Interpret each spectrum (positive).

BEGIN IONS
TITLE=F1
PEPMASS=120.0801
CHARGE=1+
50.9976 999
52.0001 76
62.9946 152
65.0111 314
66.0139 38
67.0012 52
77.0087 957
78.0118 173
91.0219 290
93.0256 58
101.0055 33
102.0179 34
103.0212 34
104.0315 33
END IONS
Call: Best ion formula, uncertain: C8H10N+. This scan alone may not settle the call. Much of the strong signal is not assigned to this ion. Elutes at 77 s.

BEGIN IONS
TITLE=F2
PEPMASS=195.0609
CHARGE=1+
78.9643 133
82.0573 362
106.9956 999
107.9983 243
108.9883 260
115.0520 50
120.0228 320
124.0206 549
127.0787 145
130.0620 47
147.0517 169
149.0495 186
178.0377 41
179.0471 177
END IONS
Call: Composition C6H15N2OS2+; not identified further. This scan alone may not settle the call. Much of the strong signal is not assigned to this ion. Elutes at 75 s.

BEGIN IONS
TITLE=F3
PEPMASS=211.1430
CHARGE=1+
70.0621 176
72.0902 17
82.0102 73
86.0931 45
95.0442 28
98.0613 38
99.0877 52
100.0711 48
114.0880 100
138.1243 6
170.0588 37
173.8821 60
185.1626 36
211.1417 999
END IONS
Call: Ion C11H19N2O2+, likely [M+H]+ of C11H18N2O2; structure open. Elutes at 75 s.

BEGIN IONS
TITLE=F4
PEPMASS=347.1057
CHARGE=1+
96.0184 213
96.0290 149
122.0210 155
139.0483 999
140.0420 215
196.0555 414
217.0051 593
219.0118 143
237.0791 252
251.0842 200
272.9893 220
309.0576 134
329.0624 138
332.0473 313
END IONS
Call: Best ion formula, uncertain: C20H16ClN4+. This scan alone may not settle the call. Elutes at 77 s.

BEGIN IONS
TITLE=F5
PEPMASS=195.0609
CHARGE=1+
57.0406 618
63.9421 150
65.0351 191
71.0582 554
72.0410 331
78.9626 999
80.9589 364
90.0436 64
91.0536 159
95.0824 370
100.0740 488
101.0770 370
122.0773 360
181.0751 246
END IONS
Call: Composition C6H15N2OS2+; not identified further. This scan alone may not settle the call. Much of the strong signal is not assigned to this ion. Elutes at 75 s.

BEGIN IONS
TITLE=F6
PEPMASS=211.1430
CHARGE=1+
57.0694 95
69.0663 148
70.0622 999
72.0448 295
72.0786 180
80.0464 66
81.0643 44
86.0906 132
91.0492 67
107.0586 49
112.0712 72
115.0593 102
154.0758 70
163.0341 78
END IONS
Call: Ion C11H19N2O2+, likely [M+H]+ of C11H18N2O2; structure open. Much of the strong signal is not assigned to this ion. Elutes at 75 s.

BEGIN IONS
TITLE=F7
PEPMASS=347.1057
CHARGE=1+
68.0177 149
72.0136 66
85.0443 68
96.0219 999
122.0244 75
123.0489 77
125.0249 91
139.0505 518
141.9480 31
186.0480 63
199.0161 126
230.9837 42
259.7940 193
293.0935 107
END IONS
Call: Best ion formula, uncertain: C20H16ClN4+. This scan alone may not settle the call. Much of the strong signal is not assigned to this ion. Elutes at 77 s.

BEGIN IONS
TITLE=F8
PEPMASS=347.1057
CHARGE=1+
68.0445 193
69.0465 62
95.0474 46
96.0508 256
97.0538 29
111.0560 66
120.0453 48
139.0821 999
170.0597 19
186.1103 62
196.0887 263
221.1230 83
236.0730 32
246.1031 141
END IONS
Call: Best ion formula, uncertain: C20H16ClN4+. This scan alone may not settle the call. Much of the strong signal is not assigned to this ion. Elutes at 75 s.

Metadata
Source: Antarctic bacteria
Instrument: Agilent QTOF
Preparation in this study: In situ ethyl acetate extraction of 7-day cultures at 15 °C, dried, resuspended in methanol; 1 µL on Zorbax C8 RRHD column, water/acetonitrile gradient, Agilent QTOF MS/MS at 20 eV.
Treatment: untreated control
Medium: M1
Dataset: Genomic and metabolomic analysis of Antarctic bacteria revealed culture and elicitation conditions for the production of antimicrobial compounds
Keywords: Metabolome, Antarctic, Bacteria
